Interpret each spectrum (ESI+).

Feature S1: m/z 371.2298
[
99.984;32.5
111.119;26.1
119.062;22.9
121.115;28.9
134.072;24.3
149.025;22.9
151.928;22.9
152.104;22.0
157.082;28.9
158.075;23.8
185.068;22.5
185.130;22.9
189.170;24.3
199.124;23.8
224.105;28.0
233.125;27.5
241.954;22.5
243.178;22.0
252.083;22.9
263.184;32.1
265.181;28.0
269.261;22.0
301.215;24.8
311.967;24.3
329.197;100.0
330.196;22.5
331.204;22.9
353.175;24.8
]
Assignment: Small ions: 111.119 C8H15+. Observed at 331 s.

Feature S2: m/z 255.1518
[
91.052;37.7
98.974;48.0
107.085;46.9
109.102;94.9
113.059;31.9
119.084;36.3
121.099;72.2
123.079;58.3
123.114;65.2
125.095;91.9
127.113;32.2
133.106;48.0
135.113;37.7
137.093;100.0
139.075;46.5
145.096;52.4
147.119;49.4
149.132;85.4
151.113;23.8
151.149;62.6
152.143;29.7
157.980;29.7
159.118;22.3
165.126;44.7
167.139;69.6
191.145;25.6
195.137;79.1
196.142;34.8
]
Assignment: Small ions: 151.149 C11H19+, 151.113 C10H15O+, 127.113 C8H15O+, 109.102 C8H13+. Observed at 331 s.

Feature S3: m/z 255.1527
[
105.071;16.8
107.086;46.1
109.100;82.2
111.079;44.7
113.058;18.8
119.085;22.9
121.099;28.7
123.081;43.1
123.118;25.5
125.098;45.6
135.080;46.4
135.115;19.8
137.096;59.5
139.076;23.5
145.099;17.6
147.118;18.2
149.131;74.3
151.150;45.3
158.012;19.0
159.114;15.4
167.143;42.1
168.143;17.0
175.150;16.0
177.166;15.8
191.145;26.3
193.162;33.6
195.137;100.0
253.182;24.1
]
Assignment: Small ions: 123.118 C9H15+. Observed at 334 s.

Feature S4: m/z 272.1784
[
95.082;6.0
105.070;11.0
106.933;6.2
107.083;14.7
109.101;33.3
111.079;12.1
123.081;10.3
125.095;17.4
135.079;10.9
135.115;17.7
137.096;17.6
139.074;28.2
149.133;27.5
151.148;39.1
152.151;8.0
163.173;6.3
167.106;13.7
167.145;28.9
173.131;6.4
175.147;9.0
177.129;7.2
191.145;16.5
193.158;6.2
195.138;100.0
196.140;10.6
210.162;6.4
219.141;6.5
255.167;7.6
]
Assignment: Small ions: 167.145 C11H19O+. Ranked ion formulas (unconfirmed): C14H27NO2P+ 0.10. Observed at 334 s.

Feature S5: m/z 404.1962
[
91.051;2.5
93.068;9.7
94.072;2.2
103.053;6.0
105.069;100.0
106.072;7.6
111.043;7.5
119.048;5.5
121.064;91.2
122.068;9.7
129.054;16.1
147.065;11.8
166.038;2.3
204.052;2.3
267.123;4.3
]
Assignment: Ranked ion formulas (unconfirmed): C24H26N3O3+ 0.35. Observed at 350 s.

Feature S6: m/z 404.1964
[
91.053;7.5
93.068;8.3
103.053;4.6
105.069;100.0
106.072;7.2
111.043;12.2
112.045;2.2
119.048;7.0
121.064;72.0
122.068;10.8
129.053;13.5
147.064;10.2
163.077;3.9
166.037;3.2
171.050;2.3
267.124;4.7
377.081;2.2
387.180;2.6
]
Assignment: Ranked ion formulas (unconfirmed): C24H26N3O3+ 0.16. Observed at 352 s.

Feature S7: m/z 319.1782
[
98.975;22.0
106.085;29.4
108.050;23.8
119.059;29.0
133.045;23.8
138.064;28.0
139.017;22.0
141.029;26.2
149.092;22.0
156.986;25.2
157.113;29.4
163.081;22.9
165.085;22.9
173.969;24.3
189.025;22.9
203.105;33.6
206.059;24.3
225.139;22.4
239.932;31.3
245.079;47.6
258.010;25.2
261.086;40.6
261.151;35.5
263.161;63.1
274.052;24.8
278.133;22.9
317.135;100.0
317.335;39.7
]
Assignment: Small ions: 106.085 C4H12NO2+. Observed at 359 s.

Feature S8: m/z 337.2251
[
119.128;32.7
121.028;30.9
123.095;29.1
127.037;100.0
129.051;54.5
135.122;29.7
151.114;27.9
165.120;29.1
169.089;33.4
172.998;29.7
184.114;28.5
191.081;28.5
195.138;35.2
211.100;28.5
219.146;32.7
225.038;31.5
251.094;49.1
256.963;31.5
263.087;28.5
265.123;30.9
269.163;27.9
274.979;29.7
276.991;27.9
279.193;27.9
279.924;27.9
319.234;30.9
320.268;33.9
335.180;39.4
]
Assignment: Precursor loses C5H8 to 269.163. Small ions: 119.128 C4H15N4+. Observed at 377 s.

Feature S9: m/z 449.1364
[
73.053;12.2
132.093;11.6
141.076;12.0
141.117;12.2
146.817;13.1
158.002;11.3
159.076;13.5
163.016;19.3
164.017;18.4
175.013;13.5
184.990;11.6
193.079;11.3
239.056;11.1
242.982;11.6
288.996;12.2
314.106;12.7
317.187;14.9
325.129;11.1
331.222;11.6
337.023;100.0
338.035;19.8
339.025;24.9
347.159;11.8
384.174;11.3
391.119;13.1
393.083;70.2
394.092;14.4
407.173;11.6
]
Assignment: Ranked ion formulas (unconfirmed): C21H25N2O7S+ 0.15. Observed at 387 s.

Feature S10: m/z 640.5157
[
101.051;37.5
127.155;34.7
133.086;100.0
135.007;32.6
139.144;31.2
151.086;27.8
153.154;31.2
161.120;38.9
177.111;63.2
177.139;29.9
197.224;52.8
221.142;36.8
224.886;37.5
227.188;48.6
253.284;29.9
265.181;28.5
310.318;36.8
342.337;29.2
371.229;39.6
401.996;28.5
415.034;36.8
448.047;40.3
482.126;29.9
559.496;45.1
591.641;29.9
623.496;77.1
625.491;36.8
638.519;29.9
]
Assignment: Precursor loses NH3 to 623.496. Observed at 611 s.

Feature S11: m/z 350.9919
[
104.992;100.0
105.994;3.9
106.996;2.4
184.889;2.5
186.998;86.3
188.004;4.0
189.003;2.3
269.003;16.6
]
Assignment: Ranked ion formulas (unconfirmed): C9H7N2O13+ 0.24. Observed at 639 s.

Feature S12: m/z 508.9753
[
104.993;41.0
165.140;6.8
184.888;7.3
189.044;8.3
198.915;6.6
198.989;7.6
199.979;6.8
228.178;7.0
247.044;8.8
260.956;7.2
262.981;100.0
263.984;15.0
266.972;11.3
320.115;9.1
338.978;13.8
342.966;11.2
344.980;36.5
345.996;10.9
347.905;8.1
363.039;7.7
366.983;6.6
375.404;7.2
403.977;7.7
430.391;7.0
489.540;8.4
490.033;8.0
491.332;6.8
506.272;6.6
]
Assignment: Reads as inorganic or metal-containing ion. This scan alone may not settle the call. (p = 0.78). Observed at 645 s.

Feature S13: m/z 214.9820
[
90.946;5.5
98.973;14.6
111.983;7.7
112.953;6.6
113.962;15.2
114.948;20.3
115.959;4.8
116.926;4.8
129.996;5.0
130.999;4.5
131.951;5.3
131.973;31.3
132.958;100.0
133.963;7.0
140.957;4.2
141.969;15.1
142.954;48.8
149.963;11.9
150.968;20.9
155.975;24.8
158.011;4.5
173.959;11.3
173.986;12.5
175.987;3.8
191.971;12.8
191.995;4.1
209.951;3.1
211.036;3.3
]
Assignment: Reads as inorganic or metal-containing ion. (p = 0.80). Observed at 655 s.

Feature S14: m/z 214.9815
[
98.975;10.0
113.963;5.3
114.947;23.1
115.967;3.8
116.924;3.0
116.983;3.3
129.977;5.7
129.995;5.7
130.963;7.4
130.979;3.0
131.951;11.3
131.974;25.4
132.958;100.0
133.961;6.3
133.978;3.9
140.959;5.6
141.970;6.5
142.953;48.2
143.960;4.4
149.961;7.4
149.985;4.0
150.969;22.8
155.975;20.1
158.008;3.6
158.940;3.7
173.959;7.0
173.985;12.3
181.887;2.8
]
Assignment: Reads as inorganic or metal-containing ion. (p = 0.80). Observed at 656 s.

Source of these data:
Acquired on: impact
Material: sea spray aerosol
Method: injection 10 uL
Extract: aerosol headspace collection
Title: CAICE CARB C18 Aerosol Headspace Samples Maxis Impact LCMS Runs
